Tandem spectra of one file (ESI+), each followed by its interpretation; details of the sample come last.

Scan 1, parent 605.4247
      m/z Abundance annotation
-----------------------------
  76.9296      0.01
  81.0696      0.06   C6H9+
  87.0438      0.03 C4H7O2+
  89.0594      0.07 C4H9O2+
  97.0646      0.04  C6H9O+
  99.0801      0.08 C6H11O+
 101.0956      0.03 C6H13O+
 115.0751      0.13 C6H11O2+
 117.0906      0.09 C6H13O2+
 129.9874      0.02
 133.0854      0.03
 157.1220      0.15 C9H17O2+
 175.1327      0.06 C9H19O3+
 233.1746      0.05 C12H25O4+
 265.9637      0.03
 291.2165      0.02 C15H31O5+
 472.8232      0.01
 506.3122      0.01
 572.0260      0.01
 605.4233      1.00 C30H62NaO10+ precursor
Interpretation: [M+Na]+ of C30H62O10; probably Polidocanol, CCCCCCCCCCCCOCCOCCOCCOCCOCCOCCOCCOCCOCCO or a near isomer. Class: Organooxygen compounds. This ion alone may not settle the call. RT = 12.7 min

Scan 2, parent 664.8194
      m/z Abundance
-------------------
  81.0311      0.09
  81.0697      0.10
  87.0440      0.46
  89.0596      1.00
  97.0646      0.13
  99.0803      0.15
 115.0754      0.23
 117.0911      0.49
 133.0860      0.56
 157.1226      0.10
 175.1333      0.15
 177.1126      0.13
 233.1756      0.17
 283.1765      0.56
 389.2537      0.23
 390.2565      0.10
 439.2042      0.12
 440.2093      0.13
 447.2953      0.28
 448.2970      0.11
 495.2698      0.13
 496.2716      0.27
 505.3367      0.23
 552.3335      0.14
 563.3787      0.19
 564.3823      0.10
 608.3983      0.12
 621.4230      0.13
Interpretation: By mass alone: 157.1226 C9H17O2+, 117.0911 C6H13O2+, 115.0754 C6H11O2+, 99.0803 C6H11O+, 97.0646 C6H9O+, 89.0596 C4H9O2+, 87.0440 C4H7O2+, 81.0697 C6H9+. Commonly read as 89.0596 (polyethylene glycol unit), though other structures fit. RT = 12.7 min

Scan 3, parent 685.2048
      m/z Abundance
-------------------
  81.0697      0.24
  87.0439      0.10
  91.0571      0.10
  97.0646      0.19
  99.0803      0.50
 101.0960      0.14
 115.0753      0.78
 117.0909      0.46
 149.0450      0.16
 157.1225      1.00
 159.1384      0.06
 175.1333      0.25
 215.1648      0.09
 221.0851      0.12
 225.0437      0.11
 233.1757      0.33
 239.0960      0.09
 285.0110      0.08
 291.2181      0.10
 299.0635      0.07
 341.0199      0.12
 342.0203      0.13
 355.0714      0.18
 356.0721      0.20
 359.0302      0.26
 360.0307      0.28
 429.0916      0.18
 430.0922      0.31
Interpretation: By mass alone: 159.1384 C9H19O2+, 157.1225 C9H17O2+, 149.0450 C5H9O5+, 117.0909 C6H13O2+, 115.0753 C6H11O2+, 101.0960 C6H13O+, 99.0803 C6H11O+, 97.0646 C6H9O+, 87.0439 C4H7O2+, 81.0697 C6H9+. RT = 12.7 min

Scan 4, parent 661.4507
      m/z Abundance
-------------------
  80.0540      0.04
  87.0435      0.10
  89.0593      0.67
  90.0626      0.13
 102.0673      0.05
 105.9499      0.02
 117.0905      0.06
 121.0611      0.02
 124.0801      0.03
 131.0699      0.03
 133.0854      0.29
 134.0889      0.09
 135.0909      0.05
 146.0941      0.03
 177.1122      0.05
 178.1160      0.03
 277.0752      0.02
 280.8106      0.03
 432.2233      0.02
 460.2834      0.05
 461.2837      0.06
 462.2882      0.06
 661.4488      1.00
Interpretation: By mass alone: 131.0699 C6H11O3+, 89.0593 C4H9O2+, 87.0435 C4H7O2+. Commonly read as 89.0593 (polyethylene glycol unit), though other structures fit. RT = 12.8 min

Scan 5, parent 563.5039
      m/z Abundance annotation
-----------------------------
  79.0537      0.09   C6H7+
  81.0693      0.74   C6H9+
  83.0850      0.44  C6H11+
  85.1006      0.16  C6H13+
  89.0591      0.25
  93.0693      0.13   C7H9+
  95.0850      0.81  C7H11+
  97.1006      0.32  C7H13+
 107.0848      0.09  C8H11+
 109.1006      0.38  C8H13+
 121.1006      0.22  C9H13+
 123.1162      0.19  C9H15+
 133.0852      0.14
 135.1161      0.23 C10H15+
 137.1319      0.12 C10H17+
 149.1318      0.15 C11H17+
 151.1476      0.06 C11H19+
 163.1480      0.06 C12H19+
 195.1217      0.18
 196.1253      0.07
 209.1164      0.23 C12H17O3+
 233.2250      0.07
 237.1114      0.31
 239.2355      0.07
 251.2358      0.20
 282.2781      0.13
 308.2935      0.10
 563.5016      1.00 C36H67O4+ precursor
Interpretation: Best ion formula, uncertain: C36H67O4+. RT = 12.9 min

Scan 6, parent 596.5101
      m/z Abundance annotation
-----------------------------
  83.0855      0.04  C6H11+
  85.1011      0.09  C6H13+
  87.0441      0.05 C4H7O2+
  89.0597      1.00
  97.1013      0.06  C7H13+
  99.1173      0.01
 111.1164      0.03
 117.0909      0.04 C6H13O2+
 125.1319      0.01
 133.0861      0.47
 177.0620      0.01
 177.1126      0.12
 221.1390      0.03
 239.1503      0.02
 282.2801      0.02
 283.1757      0.02
 297.3150      0.01
 327.2030      0.11
 341.3422      0.04
 349.0011      0.01
 385.3706      0.02
 472.0081      0.01
 491.4304      0.02
 535.4724      0.01
 579.4876      0.09
 596.5168      0.02 C32H70NO8+ precursor
Interpretation: Tentatively CCCCCCCCCCCCCCCCCCOCCOCCOCCOCCOCCOCCOCCO or a related isomer (C32H66O8, [M+NH4]+). Class: Organooxygen compounds. RT = 13.0 min.
Structure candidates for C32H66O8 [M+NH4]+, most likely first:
- CCCCCCCCCCCCCCCCCCOCCOCCOCCOCCOCCOCCOCCO: 65%
- something else: 35%

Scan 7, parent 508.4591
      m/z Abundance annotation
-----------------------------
  69.0701      0.04
  71.0858      0.13  C5H11+
  73.0649      0.03
  74.0968      0.12
  83.0859      0.03
  85.1016      0.10  C6H13+
  87.0443      0.03
  89.0601      1.00
  97.1018      0.05  C7H13+
 111.1174      0.03
 117.0921      0.01
 125.1339      0.01
 133.0867      0.46
 151.0975      0.05 C6H15O4+
 177.1134      0.07
 195.1244      0.04
 221.1410      0.02
 239.1511      0.22
 239.1750      0.01
 265.7542      0.01
 271.9593      0.01
 283.1769      0.01
 341.3431      0.02
 491.4352      0.12
Interpretation: Tentatively 2-[2-[2-[2-(2-octadecoxyethoxy)ethoxy]ethoxy]ethoxy]ethanol, CCCCCCCCCCCCCCCCCCOCCOCCOCCOCCOCCO or a related isomer (C28H58O6, [M+NH4]+). Class: Organooxygen compounds. RT = 13.0 min.
Structure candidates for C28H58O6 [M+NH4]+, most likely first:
- 2-[2-[2-[2-(2-octadecoxyethoxy)ethoxy]ethoxy]ethoxy]ethanol, CCCCCCCCCCCCCCCCCCOCCOCCOCCOCCOCCO: 59%
- something else: 41%

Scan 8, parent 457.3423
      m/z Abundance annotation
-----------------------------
 120.9660      0.83
 138.9767      0.02
 161.9922      0.01
 233.0916      1.00 C8H19NaO4P+
 251.1022      0.04
 274.1182      0.10
 345.2167      0.78 C16H35NaO4P+
 363.2277      0.02
 386.2440      0.09
 457.3428      0.63 C24H51NaO4P+ precursor
Interpretation: [M+Na]+ of C24H51O4P, probably Tris(2-ethylhexyl)phosphate, CCCCC(CC)COP(=O)(OCC(CC)CCCC)OCC(CC)CCCC. Class: Organic phosphoric acids and derivatives. RT = 13.1 min.
Structure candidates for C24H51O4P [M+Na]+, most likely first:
- Tris(2-ethylhexyl)phosphate, CCCCC(CC)COP(=O)(OCC(CC)CCCC)OCC(CC)CCCC: 85%
- trioctyl phosphate, CCCCCCCCOP(=O)(OCCCCCCCC)OCCCCCCCC: 5%
- something else: 10%

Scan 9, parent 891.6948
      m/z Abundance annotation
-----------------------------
 120.9660      0.11
 233.0915      0.24 C8H19NaO4P+
 345.2163      0.29 C16H35NaO4P+
 457.3413      1.00 C24H51NaO4P+
 498.3668      0.01
Interpretation: The ion is C48H102NaO8P2+. This scan alone may not settle the call. RT = 13.1 min

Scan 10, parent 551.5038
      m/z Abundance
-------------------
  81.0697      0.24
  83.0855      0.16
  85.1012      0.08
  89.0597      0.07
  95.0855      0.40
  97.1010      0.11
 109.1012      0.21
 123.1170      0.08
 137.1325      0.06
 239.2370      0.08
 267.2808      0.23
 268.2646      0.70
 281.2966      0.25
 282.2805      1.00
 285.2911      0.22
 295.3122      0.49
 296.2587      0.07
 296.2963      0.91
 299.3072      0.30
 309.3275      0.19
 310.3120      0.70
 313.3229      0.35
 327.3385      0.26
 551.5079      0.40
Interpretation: By mass alone: 137.1325 C10H17+, 123.1170 C9H15+, 109.1012 C8H13+, 97.1010 C7H13+, 95.0855 C7H11+, 89.0597 C4H9O2+, 85.1012 C6H13+, 83.0855 C6H11+, 81.0697 C6H9+. RT = 13.2 min

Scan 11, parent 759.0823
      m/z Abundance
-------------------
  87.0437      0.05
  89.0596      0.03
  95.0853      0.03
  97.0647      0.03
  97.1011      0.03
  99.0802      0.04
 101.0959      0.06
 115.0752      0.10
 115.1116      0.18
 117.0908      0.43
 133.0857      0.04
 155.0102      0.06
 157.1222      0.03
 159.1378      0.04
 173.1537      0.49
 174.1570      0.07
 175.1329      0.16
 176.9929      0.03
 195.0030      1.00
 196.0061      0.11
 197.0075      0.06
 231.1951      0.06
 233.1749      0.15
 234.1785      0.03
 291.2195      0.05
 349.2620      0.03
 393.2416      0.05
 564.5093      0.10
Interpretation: By mass alone: 173.1537 C10H21O2+, 117.0908 C6H13O2+, 115.1116 C7H15O+, 115.0752 C6H11O2+, 101.0959 C6H13O+. RT = 13.2 min

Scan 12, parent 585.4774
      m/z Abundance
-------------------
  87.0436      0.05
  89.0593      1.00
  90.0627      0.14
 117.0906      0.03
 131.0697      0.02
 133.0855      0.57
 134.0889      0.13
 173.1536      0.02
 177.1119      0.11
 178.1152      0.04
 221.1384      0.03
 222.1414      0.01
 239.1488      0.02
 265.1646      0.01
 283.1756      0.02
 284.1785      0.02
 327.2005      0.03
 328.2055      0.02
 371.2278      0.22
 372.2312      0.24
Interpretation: Tentatively CCCCCCCCCCCCCCOCCOCCOCCOCCOCCOCCOCCOCCO or a related isomer (C30H62O9, [M+NH4]+). Class: Organooxygen compounds. The selected precursor is its M+1 isotope peak. RT = 13.4 min

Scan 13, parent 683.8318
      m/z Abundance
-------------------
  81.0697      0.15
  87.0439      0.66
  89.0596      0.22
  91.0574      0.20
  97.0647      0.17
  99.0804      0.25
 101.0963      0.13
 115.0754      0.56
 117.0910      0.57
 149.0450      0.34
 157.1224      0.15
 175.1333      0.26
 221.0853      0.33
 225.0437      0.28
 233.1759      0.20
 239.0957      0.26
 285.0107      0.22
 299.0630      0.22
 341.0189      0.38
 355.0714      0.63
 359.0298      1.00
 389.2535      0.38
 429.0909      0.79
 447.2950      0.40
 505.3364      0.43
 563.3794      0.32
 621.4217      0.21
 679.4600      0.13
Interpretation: By mass alone: 157.1224 C9H17O2+, 117.0910 C6H13O2+, 115.0754 C6H11O2+, 101.0963 C6H13O+, 99.0804 C6H11O+, 97.0647 C6H9O+, 89.0596 C4H9O2+, 87.0439 C4H7O2+, 81.0697 C6H9+. Commonly read as 89.0596 (polyethylene glycol unit), though other structures fit. RT = 13.5 min

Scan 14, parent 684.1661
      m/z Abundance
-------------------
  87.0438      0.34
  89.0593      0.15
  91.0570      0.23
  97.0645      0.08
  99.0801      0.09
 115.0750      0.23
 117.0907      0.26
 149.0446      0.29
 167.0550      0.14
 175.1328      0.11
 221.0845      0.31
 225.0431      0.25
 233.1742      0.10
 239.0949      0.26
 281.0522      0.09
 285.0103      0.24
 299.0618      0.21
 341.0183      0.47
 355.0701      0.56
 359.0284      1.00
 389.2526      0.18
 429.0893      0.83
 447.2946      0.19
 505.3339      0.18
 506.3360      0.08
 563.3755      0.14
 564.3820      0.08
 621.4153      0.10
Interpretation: By mass alone: 149.0446 C5H9O5+, 117.0907 C6H13O2+, 115.0750 C6H11O2+, 99.0801 C6H11O+, 97.0645 C6H9O+, 89.0593 C4H9O2+, 87.0438 C4H7O2+. RT = 13.5 min

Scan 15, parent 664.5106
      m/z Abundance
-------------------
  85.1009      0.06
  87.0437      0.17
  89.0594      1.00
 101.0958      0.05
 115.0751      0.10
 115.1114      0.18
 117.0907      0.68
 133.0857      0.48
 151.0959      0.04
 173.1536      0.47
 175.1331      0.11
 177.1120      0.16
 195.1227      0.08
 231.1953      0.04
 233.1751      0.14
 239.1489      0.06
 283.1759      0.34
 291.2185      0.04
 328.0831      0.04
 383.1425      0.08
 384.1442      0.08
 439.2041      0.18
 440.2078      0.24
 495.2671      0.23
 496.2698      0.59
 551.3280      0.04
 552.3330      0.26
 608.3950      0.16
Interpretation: By mass alone: 173.1536 C10H21O2+, 117.0907 C6H13O2+, 115.1114 C7H15O+, 115.0751 C6H11O2+, 89.0594 C4H9O2+, 87.0437 C4H7O2+, 85.1009 C6H13+. Commonly read as 89.0594 (polyethylene glycol unit), though other structures fit. RT = 13.6 min

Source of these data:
Organism: Burkholderia
Instrument: Orbitrap ID-X
Study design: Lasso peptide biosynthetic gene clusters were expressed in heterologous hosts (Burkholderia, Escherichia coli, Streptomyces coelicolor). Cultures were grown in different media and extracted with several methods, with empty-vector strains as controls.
Method: Orbitrap ID-X LC-MS/MS
Medium: M9
Extract: XAD resin
Data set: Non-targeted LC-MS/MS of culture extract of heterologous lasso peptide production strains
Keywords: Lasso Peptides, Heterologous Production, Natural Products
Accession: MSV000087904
